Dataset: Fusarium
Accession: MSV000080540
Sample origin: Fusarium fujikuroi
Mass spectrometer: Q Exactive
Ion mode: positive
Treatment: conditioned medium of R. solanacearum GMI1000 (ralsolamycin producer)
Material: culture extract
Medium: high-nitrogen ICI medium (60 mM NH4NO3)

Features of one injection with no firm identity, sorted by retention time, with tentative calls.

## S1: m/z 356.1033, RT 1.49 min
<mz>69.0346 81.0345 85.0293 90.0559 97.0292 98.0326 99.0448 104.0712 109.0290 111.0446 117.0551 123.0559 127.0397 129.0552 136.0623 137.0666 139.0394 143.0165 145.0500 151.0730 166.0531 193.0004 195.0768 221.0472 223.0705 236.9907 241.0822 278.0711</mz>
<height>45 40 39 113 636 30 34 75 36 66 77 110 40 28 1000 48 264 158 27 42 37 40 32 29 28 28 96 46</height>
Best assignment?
By mass alone: 139.0394 C7H7O3+, 136.0623 C5H6N5+, 123.0559 C6H7N2O+, 117.0551 C5H9O3+, 111.0446 C6H7O2+, 104.0712 C4H10NO2+, 97.0292 C5H5O2+, 90.0559 C3H8NO2+.

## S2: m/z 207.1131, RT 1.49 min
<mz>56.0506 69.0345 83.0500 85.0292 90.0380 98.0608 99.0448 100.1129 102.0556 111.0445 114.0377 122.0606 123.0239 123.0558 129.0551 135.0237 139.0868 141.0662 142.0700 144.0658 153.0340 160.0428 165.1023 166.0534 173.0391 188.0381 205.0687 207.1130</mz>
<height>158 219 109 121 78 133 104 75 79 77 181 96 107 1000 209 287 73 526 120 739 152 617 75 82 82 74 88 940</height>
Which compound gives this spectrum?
By mass alone: 141.0662 C6H9N2O2+, 139.0868 C7H11N2O+, 123.0558 C6H7N2O+, 122.0606 C7H8NO+, 111.0445 C6H7O2+, 102.0556 C4H8NO2+, 100.1129 C6H14N+, 99.0448 C5H7O2+, 98.0608 C5H8NO+, 85.0292 C4H5O2+, 83.0500 C5H7O+.

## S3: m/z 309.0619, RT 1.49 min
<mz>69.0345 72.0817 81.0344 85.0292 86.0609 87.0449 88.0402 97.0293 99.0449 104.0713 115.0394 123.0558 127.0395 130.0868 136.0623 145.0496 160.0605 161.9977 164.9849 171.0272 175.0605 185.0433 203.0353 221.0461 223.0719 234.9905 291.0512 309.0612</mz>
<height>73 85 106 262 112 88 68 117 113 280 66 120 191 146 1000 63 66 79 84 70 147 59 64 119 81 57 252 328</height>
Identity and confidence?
By mass alone: 136.0623 C5H6N5+, 130.0868 C6H12NO2+, 127.0395 C6H7O3+, 123.0558 C6H7N2O+, 115.0394 C5H7O3+, 104.0713 C4H10NO2+, 99.0449 C5H7O2+, 97.0293 C5H5O2+, 88.0402 C3H6NO2+, 87.0449 C4H7O2+, 86.0609 C4H8NO+, 85.0292 C4H5O2+, 81.0344 C5H5O+, 72.0817 C4H10N+.

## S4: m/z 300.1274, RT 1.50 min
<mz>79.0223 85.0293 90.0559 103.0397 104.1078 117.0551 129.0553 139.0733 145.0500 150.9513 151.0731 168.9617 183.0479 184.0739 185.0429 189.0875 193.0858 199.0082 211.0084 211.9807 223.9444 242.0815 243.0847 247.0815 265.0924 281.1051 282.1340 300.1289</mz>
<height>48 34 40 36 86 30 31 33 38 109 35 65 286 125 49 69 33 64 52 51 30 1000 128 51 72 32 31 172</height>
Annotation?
Best ion formula, uncertain: C10H22NO9+. This scan alone may not settle the call. Some main peaks are unassigned, so the spectrum may be mixed.

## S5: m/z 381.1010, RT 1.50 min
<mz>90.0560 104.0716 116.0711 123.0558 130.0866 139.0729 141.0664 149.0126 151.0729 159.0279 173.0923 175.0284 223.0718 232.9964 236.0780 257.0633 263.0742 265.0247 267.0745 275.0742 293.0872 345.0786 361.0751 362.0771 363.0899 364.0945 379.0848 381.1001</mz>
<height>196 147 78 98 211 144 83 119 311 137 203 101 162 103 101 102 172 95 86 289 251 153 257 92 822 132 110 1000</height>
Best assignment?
By mass alone: 173.0923 C7H13N2O3+, 141.0664 C6H9N2O2+, 130.0866 C6H12NO2+, 123.0558 C6H7N2O+, 116.0711 C5H10NO2+, 104.0716 C4H10NO2+, 90.0560 C3H8NO2+.

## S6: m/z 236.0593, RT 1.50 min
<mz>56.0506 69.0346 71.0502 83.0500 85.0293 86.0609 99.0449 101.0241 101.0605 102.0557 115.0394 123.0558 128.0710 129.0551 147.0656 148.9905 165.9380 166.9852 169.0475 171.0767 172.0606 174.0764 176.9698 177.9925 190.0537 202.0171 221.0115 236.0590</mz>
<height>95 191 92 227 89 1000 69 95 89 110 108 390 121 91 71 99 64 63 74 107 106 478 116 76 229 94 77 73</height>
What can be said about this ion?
Neutral losses: CH2O2 to 190.0537. By mass alone: 129.0551 C6H9O3+, 128.0710 C6H10NO2+, 123.0558 C6H7N2O+, 115.0394 C5H7O3+, 102.0557 C4H8NO2+, 101.0605 C5H9O2+, 101.0241 C4H5O3+, 99.0449 C5H7O2+, 86.0609 C4H8NO+, 85.0293 C4H5O2+, 83.0500 C5H7O+.

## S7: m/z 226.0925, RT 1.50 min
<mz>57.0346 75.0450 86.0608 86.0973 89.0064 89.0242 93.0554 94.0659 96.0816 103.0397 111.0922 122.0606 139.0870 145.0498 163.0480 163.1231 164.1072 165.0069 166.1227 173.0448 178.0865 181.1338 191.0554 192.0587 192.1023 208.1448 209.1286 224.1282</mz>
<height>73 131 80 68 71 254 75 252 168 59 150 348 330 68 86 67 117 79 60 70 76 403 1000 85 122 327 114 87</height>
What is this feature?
Ion formula C7H16NO7+; adduct and structure open. This scan alone may not settle the call.

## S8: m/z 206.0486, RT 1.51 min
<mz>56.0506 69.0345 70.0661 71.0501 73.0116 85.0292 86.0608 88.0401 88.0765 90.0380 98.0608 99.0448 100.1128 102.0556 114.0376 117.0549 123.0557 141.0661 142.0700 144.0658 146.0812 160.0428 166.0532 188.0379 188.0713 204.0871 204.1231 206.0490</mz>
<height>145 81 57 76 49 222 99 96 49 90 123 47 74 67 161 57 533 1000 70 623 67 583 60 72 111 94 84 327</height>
<ion>"C3H6N+" "C4H5O+" "C4H8N+" "C4H7O+" "C3H5S+" "C4H5O2+" "C4H8NO+" "C3H6NO2+" "C4H10NO+" "C3H8NS+" "C5H8NO+" "C5H7O2+" "" "C4H8NO2+" "C5H8NS+ (C2H4O4 lost)" "C5H9O3+ (C2H3NOS lost)" "" "" "" "C6H10NO3+ (CH2OS lost)" "C6H12NO3+ (COS lost)" "C6H10NO2S+ (CH2O2 lost)" "" "C7H10NO3S+ (H2O lost)" "" "" "" "C7H12NO4S+ (precursor)"</ion>
Which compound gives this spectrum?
Best ion formula, uncertain: C7H12NO4S+. This spectrum alone may not be enough to confirm it. Confidence 0.75.
Chance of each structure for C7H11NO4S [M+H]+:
  CC1(C(=O)O)NC(C(=O)O)CCS1 (in silico): 0.12
  1,4-thiazepane-3,5-dicarboxylic acid, O=C(O)C1CCSCC(C(=O)O)N1: 0.11
  2-ethyl-1,3-thiazolidine-2,4-dicarboxylic acid, CCC1(C(=O)O)NC(C(=O)O)CS1: 0.03
  something else: 0.74

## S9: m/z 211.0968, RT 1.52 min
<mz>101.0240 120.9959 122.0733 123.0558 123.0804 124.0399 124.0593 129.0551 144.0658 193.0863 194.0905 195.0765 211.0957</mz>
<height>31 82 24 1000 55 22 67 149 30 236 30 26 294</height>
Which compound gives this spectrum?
Ion formula C11H15O4+; adduct and structure open. This scan alone may not settle the call. Some main peaks are unassigned, so the spectrum may be mixed.

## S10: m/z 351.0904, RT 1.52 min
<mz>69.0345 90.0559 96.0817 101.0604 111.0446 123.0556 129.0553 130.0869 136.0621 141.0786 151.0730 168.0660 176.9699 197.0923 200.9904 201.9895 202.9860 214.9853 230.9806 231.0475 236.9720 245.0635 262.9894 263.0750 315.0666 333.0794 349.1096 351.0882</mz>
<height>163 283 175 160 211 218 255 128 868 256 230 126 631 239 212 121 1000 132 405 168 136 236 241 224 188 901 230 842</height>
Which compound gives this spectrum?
By mass alone: 168.0660 C8H10NO3+, 136.0621 C5H6N5+, 130.0869 C6H12NO2+, 129.0553 C6H9O3+, 123.0556 C6H7N2O+, 111.0446 C6H7O2+, 101.0604 C5H9O2+, 96.0817 C6H10N+, 90.0559 C3H8NO2+.

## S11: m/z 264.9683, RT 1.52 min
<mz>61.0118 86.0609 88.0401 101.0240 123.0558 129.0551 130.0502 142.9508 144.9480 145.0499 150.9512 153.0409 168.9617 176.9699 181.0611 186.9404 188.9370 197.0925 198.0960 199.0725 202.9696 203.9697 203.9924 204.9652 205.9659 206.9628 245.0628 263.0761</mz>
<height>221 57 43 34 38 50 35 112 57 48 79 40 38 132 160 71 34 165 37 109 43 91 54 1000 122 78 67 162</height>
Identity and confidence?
Unassigned.

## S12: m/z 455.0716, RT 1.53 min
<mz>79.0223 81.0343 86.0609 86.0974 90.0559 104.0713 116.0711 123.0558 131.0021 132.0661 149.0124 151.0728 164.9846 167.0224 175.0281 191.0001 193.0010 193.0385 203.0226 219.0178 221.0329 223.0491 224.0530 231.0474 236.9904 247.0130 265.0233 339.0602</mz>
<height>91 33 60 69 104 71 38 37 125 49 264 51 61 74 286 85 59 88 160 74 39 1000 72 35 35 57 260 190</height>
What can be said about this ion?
By mass alone: 104.0713 C4H10NO2+, 90.0559 C3H8NO2+, 86.0974 C5H12N+, 86.0609 C4H8NO+.

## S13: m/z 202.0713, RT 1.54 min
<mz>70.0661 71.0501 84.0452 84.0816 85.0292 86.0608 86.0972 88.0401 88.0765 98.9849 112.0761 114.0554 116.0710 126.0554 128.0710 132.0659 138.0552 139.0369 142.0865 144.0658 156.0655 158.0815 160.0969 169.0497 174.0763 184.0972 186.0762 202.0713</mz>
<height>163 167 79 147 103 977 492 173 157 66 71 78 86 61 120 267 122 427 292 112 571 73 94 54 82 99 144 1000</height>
<ion>"C4H8N+" "C4H7O+" "C4H6NO+" "C5H10N+" "C4H5O2+" "C4H8NO+" "C5H12N+" "C3H6NO2+" "C4H10NO+" "" "C6H10NO+ (C2H2O4 lost)" "C5H8NO2+ (C3H4O3 lost)" "C5H10NO2+ (C3H2O3 lost)" "C6H8NO2+ (C2H4O3 lost)" "C6H10NO2+ (C2H2O3 lost)" "C5H10NO3+ (C3H2O2 lost)" "C7H8NO2+ (CH2O2 + H2O lost)" "" "" "C6H10NO3+ (C2H2O2 lost)" "C7H10NO3+ (CH2O2 lost)" "C7H12NO3+ (CO2 lost)" "" "" "C7H12NO4+ (CO lost)" "" "" "C8H12NO5+ (precursor)"</ion>
Best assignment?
Ion C8H12NO5+, likely [M+H]+ of C8H11NO5; structure open. Confidence 0.82.
Chance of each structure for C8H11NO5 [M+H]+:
  CC(=O)C(=O)N1CC(O)CC1C(=O)O (in silico): 0.10
  something else: 0.90

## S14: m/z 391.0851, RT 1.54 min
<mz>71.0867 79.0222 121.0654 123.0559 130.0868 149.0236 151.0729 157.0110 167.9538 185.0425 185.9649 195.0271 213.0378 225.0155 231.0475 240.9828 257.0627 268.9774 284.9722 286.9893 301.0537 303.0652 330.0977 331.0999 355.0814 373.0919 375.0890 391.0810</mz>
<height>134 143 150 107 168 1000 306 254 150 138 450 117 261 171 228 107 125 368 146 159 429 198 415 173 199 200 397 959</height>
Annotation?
By mass alone: 130.0868 C6H12NO2+, 123.0559 C6H7N2O+, 121.0654 C8H9O+.

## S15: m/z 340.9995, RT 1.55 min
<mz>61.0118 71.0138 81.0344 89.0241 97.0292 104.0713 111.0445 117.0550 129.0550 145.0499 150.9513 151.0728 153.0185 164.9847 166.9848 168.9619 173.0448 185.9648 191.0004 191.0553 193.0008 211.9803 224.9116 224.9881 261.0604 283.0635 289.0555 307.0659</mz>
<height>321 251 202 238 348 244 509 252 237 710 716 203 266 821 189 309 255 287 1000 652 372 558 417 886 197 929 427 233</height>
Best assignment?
By mass alone: 129.0550 C6H9O3+, 117.0550 C5H9O3+, 111.0445 C6H7O2+, 104.0713 C4H10NO2+, 97.0292 C5H5O2+, 89.0241 C3H5O3+, 81.0344 C5H5O+.

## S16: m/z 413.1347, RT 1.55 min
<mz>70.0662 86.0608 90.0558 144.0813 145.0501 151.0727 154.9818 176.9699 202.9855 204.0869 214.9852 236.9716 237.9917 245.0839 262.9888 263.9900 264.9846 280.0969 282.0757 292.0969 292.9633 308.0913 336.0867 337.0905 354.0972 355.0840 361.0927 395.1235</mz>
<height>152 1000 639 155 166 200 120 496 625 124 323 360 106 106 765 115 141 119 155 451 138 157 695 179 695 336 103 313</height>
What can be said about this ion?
By mass alone: 145.0501 C6H9O4+, 144.0813 C10H10N+, 90.0558 C3H8NO2+, 86.0608 C4H8NO+.

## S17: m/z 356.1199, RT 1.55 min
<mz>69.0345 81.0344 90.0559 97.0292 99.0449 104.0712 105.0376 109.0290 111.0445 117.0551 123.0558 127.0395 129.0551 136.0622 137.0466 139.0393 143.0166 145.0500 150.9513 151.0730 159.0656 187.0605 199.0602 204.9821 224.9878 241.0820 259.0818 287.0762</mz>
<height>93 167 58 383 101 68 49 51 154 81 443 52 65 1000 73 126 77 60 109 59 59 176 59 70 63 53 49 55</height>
<ion>"C4H5O+" "C5H5O+" "C3H8NO2+" "C5H5O2+" "C5H7O2+" "C4H10NO2+" "" "C6H5O2+" "C6H7O2+" "C5H9O3+" "C6H7N2O+" "C6H7O3+" "C6H9O3+" "C5H6N5+" "C5H5N4O+" "C7H7O3+" "" "C6H9O4+" "" "" "C7H11O4+" "C8H11O5+" "C9H11O5+" "" "" "C10H13N2O5+" "" ""</ion>
What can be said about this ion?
Ion C13H18N5O7+, likely [M+H]+ of C13H17N5O7; structure open. Confidence 0.82.

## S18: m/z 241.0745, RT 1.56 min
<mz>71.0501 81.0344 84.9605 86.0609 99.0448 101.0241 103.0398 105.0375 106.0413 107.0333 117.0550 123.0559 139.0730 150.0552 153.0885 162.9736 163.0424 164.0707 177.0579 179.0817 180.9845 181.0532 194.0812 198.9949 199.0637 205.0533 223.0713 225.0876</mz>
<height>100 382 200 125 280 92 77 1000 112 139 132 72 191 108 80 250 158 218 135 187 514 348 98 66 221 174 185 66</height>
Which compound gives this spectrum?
Neutral losses: 2 H2O to 205.0533, C2H2O to 199.0637, C2H4O2 to 181.0532. By mass alone: 123.0559 C6H7N2O+, 117.0550 C5H9O3+, 103.0398 C4H7O3+, 99.0448 C5H7O2+, 86.0609 C4H8NO+, 81.0344 C5H5O+.

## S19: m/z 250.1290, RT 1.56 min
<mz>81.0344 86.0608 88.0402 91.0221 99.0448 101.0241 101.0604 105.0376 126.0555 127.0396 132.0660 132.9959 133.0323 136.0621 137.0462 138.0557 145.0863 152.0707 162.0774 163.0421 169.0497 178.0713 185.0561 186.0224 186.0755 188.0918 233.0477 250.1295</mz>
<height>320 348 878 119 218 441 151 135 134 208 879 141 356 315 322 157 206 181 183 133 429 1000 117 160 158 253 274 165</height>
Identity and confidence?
By mass alone: 145.0863 C7H13O3+, 137.0462 C5H5N4O+, 136.0621 C5H6N5+, 132.0660 C5H10NO3+, 101.0604 C5H9O2+, 101.0241 C4H5O3+, 99.0448 C5H7O2+, 88.0402 C3H6NO2+, 86.0608 C4H8NO+.
